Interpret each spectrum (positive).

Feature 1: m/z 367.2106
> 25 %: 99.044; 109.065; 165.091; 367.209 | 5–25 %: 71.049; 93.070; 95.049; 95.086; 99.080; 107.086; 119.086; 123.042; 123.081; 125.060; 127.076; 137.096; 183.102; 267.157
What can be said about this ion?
Candidate ion formulas, none certain: C20H31O6+, score 0.70; C18H32NaO6+, score 0.15; C19H28N4NaO2+, score 0.14. If C20H31O6+: main product ions: 183.102 C10H15O3+, 165.091 C10H13O2+, 137.096 C9H13O+, 127.076 C7H11O2+, 125.060 C7H9O2+, 123.081 C8H11O+, 119.086 C9H11+, 109.065 C7H9O+, 107.086 C8H11+, 99.080 C6H11O+, 99.044 C5H7O2+, 95.086 C7H11+, 95.049 C6H7O+, 93.070 C7H9+, 71.049 C4H7O+. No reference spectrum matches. It comes off at 210 s.

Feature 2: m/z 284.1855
> 25 %: 93.070 [C7H9+]; 95.086 [C7H11+]; 99.044 [C5H7O2+]; 105.034 [C7H5O+]; 127.112 [C8H15O+]; 155.107 [C9H15O2+]; 163.075; 163.112 [C11H15O+]; 249.148 [C15H21O3+] | 5–25 %: 81.070 [C6H9+]; 97.065 [C6H9O+]; 109.065 [C7H9O+]; 109.101 [C8H13+]; 121.101 [C9H13+]; 125.060 [C7H9O2+]; 139.112 [C9H15O+]; 249.185; 267.160 [C15H23O4+]
Identity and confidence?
Ion formula probably C15H26NO4+. It comes off at 224 s.

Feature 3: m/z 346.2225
> 25 %: 147.044 [C9H7O2+]; 293.175 [C17H25O4+] | 5–25 %: 97.065 [C6H9O+]; 99.044 [C5H7O2+]; 101.060 [C5H9O2+]; 107.086 [C8H11+]; 109.065 [C7H9O+]; 123.081 [C8H11O+]; 125.060 [C7H9O2+]; 125.096 [C8H13O+]; 127.076 [C7H11O2+]; 143.107 [C8H15O2+]; 153.091 [C9H13O2+]; 161.060 [C10H9O2+]; 209.117; 283.154 [C15H23O5+]; 295.097; 311.185 [C17H27O5+]
Best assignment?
Ion formula probably C17H32NO6+. It comes off at 177 s.

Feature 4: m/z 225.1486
> 25 %: 99.043 [C5H7O2+]; 137.096 [C9H13O+]; 207.138 [C13H19O2+] | 5–25 %: 71.049 [C4H7O+]; 93.069 [C7H9+]; 107.086 [C8H11+]; 109.064 [C7H9O+]; 109.101 [C8H13+]; 119.086 [C9H11+]; 121.101 [C9H13+]; 123.081 [C8H11O+]; 125.096 [C8H13O+]; 149.096 [C10H13O+]; 165.128 [C11H17O+]; 167.107 [C10H15O2+]; 189.128 [C13H17O+]; 208.142; 225.149 [precursor]
What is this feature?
Likely formula C13H20O3 ([M+H]+, ion C13H21O3+). It comes off at 178 s.

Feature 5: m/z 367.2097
> 25 %: 367.209 [precursor] | 5–25 %: 99.044 [C5H7O2+]; 109.065 [C7H9O+]; 113.060 [C6H9O2+]; 125.096 [C8H13O+]; 166.087; 168.102; 180.066; 251.125 [C12H20NaO4+]; 349.199 [C18H30NaO5+] | ≤ 5 %: 95.049 [C6H7O+]; 95.086 [C7H11+]; 107.086 [C8H11+]; 111.080 [C7H11O+]; 123.081 [C8H11O+]; 149.096 [C10H13O+]; 180.102; 309.168 [C15H26NaO5+]
Which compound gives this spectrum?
Ion formula probably C18H32NaO6+. This scan alone may not settle the call. It comes off at 188 s.

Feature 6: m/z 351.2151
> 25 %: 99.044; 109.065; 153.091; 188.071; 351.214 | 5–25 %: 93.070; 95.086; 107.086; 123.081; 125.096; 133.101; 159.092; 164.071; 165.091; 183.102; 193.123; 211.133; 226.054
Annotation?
Low-mass fragments fit 159.092 C10H11N2+, 133.101 C10H13+, 125.096 C8H13O+, 123.081 C8H11O+, 109.065 C7H9O+, 107.086 C8H11+, 99.044 C5H7O2+, 95.086 C7H11+, 93.070 C7H9+. Often a marker: 159.092 (tryptophan immonium); isomers are possible. Formula: undetermined. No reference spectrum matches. It comes off at 206 s.

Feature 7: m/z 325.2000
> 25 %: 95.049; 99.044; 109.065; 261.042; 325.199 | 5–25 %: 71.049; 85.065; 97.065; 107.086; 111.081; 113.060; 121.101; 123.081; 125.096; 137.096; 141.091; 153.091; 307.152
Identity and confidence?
Low-mass fragments fit 141.091 C8H13O2+, 137.096 C9H13O+, 125.096 C8H13O+, 123.081 C8H11O+, 121.101 C9H13+, 113.060 C6H9O2+, 111.081 C7H11O+, 109.065 C7H9O+, 107.086 C8H11+, 99.044 C5H7O2+, 97.065 C6H9O+, 95.049 C6H7O+, 85.065 C5H9O+, 71.049 C4H7O+. Formula: undetermined. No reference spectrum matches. It comes off at 182 s.

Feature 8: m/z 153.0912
> 25 %: 72.937; 93.070 [C7H9+]; 95.049 [C6H7O+]; 95.086 [C7H11+]; 107.086 [C8H11+]; 109.101 [C8H13+]; 111.081 [C7H11O+]; 113.964; 130.017; 131.974; 153.091 [precursor] | 5–25 %: 67.055 [C5H7+]; 79.054 [C6H7+]; 81.070 [C6H9+]; 102.022; 109.065 [C7H9O+]; 125.096 [C8H13O+]; 135.081 [C9H11O+]
Which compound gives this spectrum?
Likely formula C9H12O2 ([M+H]+, ion C9H13O2+). It comes off at 185 s.

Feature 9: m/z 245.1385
> 25 %: 81.070 [C6H9+]; 95.086 [C7H11+]; 97.101 [C7H13+]; 107.086 [C8H11+]; 109.065 [C7H9O+]; 121.101 [C9H13+]; 123.081 [C8H11O+]; 124.087; 125.096 [C8H13O+]; 133.102 [C10H13+]; 167.107 [C10H15O2+]; 169.086 [C9H13O3+]; 183.102 [C10H15O3+]; 193.123; 198.186; 209.154; 211.133; 227.128 [C12H19O4+]
Annotation?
Ion formula probably C12H21O5+. It comes off at 181 s.

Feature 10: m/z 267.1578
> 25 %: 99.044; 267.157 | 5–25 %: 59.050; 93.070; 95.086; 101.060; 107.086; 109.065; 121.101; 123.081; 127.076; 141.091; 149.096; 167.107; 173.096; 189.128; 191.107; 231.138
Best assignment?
Neutral losses: 2 H2O to 231.138. Low-mass fragments fit 149.096 C10H13O+, 141.091 C8H13O2+, 127.076 C7H11O2+, 123.081 C8H11O+, 121.101 C9H13+, 109.065 C7H9O+, 107.086 C8H11+, 101.060 C5H9O2+, 99.044 C5H7O2+, 95.086 C7H11+, 93.070 C7H9+, 59.050 C3H7O+. Candidate ion formulas, none certain: C13H24NaO4+, score 0.09. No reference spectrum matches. It comes off at 165 s.

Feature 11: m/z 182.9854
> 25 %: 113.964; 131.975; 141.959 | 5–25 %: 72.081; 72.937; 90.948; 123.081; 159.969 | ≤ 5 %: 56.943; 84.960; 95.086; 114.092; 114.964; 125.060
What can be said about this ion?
Reads as inorganic or metal-containing ion. It comes off at 223 s.

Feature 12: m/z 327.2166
> 25 %: 59.050 [C3H7O+]; 99.044 [C5H7O2+]; 107.086 [C8H11+]; 125.096 [C8H13O+] | 5–25 %: 71.049 [C4H7O+]; 81.070 [C6H9+]; 85.065 [C5H9O+]; 93.070 [C7H9+]; 95.049 [C6H7O+]; 95.086 [C7H11+]; 109.065 [C7H9O+]; 121.101 [C9H13+]; 123.081 [C8H11O+]; 127.075 [C7H11O2+]; 133.101 [C10H13+]; 143.107 [C8H15O2+]; 149.096 [C10H13O+]; 153.091 [C9H13O2+]
What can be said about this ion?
Likely formula C18H30O5 ([M+H]+, ion C18H31O5+). It comes off at 193 s.

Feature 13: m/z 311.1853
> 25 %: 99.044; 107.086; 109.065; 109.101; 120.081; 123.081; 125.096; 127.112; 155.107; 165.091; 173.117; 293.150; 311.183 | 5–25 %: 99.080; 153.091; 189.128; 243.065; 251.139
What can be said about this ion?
Low-mass fragments fit 173.117 C9H17O3+, 155.107 C9H15O2+, 127.112 C8H15O+, 125.096 C8H13O+, 123.081 C8H11O+, 120.081 C8H10N+, 109.101 C8H13+, 109.065 C7H9O+, 107.086 C8H11+, 99.080 C6H11O+, 99.044 C5H7O2+. Often a marker: 120.081 (phenylalanine immonium); isomers are possible. Formula: undetermined. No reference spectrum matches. It comes off at 164 s.

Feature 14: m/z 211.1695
> 25 %: 99.044 [C5H7O2+]; 105.034; 133.101 [C10H13+]; 135.117 [C10H15+]; 149.060; 175.148 [C13H19+] | 5–25 %: 71.049 [C4H7O+]; 81.070 [C6H9+]; 93.070 [C7H9+]; 95.085 [C7H11+]; 107.086 [C8H11+]; 109.101 [C8H13+]; 119.086; 123.117 [C9H15+]; 141.091 [C8H13O2+]; 147.117 [C11H15+]; 150.063; 151.112 [C10H15O+]
What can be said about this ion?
Likely formula C13H22O2 ([M+H]+, ion C13H23O2+). It comes off at 220 s.

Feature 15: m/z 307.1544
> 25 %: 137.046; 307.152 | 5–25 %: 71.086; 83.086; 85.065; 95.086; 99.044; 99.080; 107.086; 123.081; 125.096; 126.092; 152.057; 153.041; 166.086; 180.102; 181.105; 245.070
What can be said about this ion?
Low-mass fragments fit 137.046 C5H5N4O+, 126.092 C7H12NO+, 125.096 C8H13O+, 123.081 C8H11O+, 107.086 C8H11+, 99.080 C6H11O+, 99.044 C5H7O2+, 95.086 C7H11+, 85.065 C5H9O+, 83.086 C6H11+, 71.086 C5H11+. Formula: undetermined. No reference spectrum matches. It comes off at 183 s.

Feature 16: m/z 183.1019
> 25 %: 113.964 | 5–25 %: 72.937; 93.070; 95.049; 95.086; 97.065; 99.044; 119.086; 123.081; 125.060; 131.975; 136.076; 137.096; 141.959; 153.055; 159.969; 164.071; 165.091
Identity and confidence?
Likely formula C10H14O3 ([M+H]+, ion C10H15O3+). Much of the strong signal is not assigned to this ion. It comes off at 165 s.

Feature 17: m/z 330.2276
> 25 %: 99.044 [C5H7O2+]; 123.081 [C8H11O+]; 147.044 [C9H7O2+]; 167.107 [C10H15O2+]; 209.117; 249.149 [C15H21O3+]; 251.164 [C15H23O3+]; 267.159 [C15H23O4+] | 5–25 %: 93.070 [C7H9+]; 95.049 [C6H7O+]; 95.086 [C7H11+]; 109.065 [C7H9O+]; 121.101 [C9H13+]; 125.060 [C7H9O2+]; 149.060 [C9H9O2+]; 153.091 [C9H13O2+]; 297.170; 330.227 [precursor]
What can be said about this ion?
Likely formula C17H28O5 ([M+NH4]+, ion C17H32NO5+). It comes off at 177 s.

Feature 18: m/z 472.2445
> 25 %: 180.102 [C10H14NO2+]; 347.160 [C18H23N2O5+] | 5–25 %: 124.076 [C7H10NO+]; 168.102 [C9H14NO2+]; 181.106; 303.170 [C17H23N2O3+]; 348.164 | ≤ 5 %: 89.060; 166.086; 168.066 [C8H10NO3+]; 293.186; 304.174
Annotation?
Ion formula probably C25H34N3O6+. This scan alone may not settle the call. It comes off at 203 s.

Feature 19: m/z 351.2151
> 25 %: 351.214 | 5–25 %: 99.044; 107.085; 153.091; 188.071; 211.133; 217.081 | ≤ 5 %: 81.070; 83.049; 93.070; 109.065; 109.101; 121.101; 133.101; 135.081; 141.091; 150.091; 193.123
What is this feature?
Low-mass fragments fit 150.091 C9H12NO+, 141.091 C8H13O2+, 135.081 C9H11O+, 133.101 C10H13+, 121.101 C9H13+, 109.101 C8H13+, 109.065 C7H9O+, 107.085 C8H11+, 99.044 C5H7O2+, 93.070 C7H9+, 83.049 C5H7O+, 81.070 C6H9+. Formula: undetermined. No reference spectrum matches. It comes off at 216 s.

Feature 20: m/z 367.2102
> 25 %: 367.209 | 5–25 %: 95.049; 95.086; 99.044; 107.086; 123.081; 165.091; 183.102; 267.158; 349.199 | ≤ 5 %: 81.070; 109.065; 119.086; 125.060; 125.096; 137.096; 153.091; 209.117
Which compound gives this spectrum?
Neutral losses: H2O to 349.199. Low-mass fragments fit 137.096 C9H13O+, 125.096 C8H13O+, 125.060 C7H9O2+, 123.081 C8H11O+, 119.086 C9H11+, 109.065 C7H9O+, 107.086 C8H11+, 99.044 C5H7O2+, 95.086 C7H11+, 95.049 C6H7O+, 81.070 C6H9+. Formula: undetermined. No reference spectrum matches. It comes off at 221 s.

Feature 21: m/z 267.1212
> 25 %: 267.120 [precursor] | 5–25 %: 93.070 [C7H9+]; 99.044 [C5H7O2+]; 109.065 [C7H9O+]; 121.101 [C9H13+]; 123.081 [C8H11O+]; 149.096 [C10H13O+]; 165.055 [C9H9O3+]; 167.107 [C10H15O2+]; 171.117; 189.092 [C12H13O2+]; 191.107 [C12H15O2+]; 203.107; 207.102 [C12H15O3+]; 231.102; 231.138; 245.048; 249.148
Annotation?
Likely formula C12H20O5 ([M+Na]+, ion C12H20NaO5+). This scan alone may not settle the call. It comes off at 198 s.

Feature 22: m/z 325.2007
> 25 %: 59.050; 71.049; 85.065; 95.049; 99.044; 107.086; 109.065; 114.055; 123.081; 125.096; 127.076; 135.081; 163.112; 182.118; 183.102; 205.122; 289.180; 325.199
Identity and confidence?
Neutral losses: 2 H2O to 289.180. Low-mass fragments fit 163.112 C11H15O+, 135.081 C9H11O+, 127.076 C7H11O2+, 125.096 C8H13O+, 123.081 C8H11O+, 114.055 C5H8NO2+, 109.065 C7H9O+, 107.086 C8H11+, 99.044 C5H7O2+, 95.049 C6H7O+, 85.065 C5H9O+, 71.049 C4H7O+, 59.050 C3H7O+. Formula: undetermined. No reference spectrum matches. It comes off at 198 s.

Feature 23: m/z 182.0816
> 25 %: 113.964; 136.076 [C8H10NO+]; 164.071 [C9H10NO2+] | 5–25 %: 72.937; 95.086 [C7H11+]; 119.086; 123.081 [C8H11O+]; 123.117; 131.975; 137.079; 137.096; 141.959; 159.969; 165.074 | ≤ 5 %: 71.049; 93.070 [C7H9+]; 121.101; 165.091
What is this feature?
Likely formula C9H11NO3 ([M+H]+, ion C9H12NO3+). It comes off at 174 s.

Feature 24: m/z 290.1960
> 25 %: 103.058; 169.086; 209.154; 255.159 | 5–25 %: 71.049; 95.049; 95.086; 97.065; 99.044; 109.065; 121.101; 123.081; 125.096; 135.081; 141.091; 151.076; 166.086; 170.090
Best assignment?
Likely formula C14H24O5 ([M+NH4]+, ion C14H28NO5+). Much of the strong signal is not assigned to this ion. It comes off at 197 s.

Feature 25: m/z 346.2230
> 25 %: 59.050 [C3H7O+]; 60.045; 93.070 [C7H9+]; 95.086 [C7H11+]; 99.044 [C5H7O2+]; 107.086 [C8H11+]; 125.060 [C7H9O2+]; 125.096 [C8H13O+]; 155.107 [C9H15O2+] | 5–25 %: 81.070 [C6H9+]; 83.086 [C6H11+]; 95.049 [C6H7O+]; 97.065 [C6H9O+]; 123.081 [C8H11O+]; 225.112; 287.139; 293.175 [C17H25O4+]; 311.186 [C17H27O5+]
Best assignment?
Ion formula probably C17H32NO6+. This scan alone may not settle the call. It comes off at 201 s.

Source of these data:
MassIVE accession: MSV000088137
